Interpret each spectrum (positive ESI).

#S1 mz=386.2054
abundant (> 30 %): m/z 313.1201 [C15H22O5P+]; 369.1833 [C19H30O5P+]
less abundant (10–30 %): m/z 257.0588 [C11H14O5P+]; 386.2097 [C19H33NO5P+ precursor]
low abundance (≤ 10 %): m/z 83.0497 [C5H7O+]; 175.0155 [C6H8O4P+]; 227.0464
Result: Ion formula probably C19H33NO5P+. Eluted at 0.9 min.

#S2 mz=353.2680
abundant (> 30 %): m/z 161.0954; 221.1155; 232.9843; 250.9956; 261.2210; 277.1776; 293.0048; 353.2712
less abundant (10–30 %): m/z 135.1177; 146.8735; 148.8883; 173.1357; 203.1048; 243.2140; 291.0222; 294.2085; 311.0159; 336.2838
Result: Ion formula probably C21H37O4+. The call may need more than this one scan. Much of the strong signal is not assigned to this ion. Eluted at 1.0 min.

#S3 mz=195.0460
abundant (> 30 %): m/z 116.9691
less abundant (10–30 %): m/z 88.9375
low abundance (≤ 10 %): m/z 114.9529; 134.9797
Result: Reads as inorganic or metal-containing ion. Eluted at 1.2 min.

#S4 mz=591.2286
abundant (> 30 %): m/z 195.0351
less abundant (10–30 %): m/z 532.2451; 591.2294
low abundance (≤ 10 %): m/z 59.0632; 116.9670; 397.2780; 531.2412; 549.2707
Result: Tentative formulas, best first: C29H40N2O7PS+ 0.10. Eluted at 1.2 min.

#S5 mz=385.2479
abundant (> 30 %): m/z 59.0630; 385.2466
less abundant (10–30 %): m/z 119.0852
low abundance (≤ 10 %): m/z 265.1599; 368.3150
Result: Ion formula probably C23H33N2O3+. Eluted at 1.2 min.

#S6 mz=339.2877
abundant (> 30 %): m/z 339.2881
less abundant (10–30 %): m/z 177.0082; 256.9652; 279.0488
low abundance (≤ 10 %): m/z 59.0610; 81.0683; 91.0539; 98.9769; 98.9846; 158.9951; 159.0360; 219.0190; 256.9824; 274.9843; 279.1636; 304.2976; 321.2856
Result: Low-mass fragments fit 91.0539 C7H7+, 59.0610 C2H7N2+. Eluted at 1.3 min.

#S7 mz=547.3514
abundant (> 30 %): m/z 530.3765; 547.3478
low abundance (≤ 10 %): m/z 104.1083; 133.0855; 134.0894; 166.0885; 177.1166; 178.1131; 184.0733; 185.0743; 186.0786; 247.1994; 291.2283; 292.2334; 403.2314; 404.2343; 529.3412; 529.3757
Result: Neutral losses: H2O to 529.3412. Low-mass fragments fit 104.1083 C5H14NO+. Eluted at 1.4 min.

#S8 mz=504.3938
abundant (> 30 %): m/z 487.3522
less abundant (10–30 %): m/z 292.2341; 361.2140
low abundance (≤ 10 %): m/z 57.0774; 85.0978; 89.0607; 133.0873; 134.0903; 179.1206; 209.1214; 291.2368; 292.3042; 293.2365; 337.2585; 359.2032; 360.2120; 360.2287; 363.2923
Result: Low-mass fragments fit 133.0873 C6H13O3+, 89.0607 C4H9O2+. Eluted at 1.6 min.

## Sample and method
Source: Homo sapiens
Method: positive mode QTOF
Clinical group: healthy control
Material: fasted plasma
Dataset: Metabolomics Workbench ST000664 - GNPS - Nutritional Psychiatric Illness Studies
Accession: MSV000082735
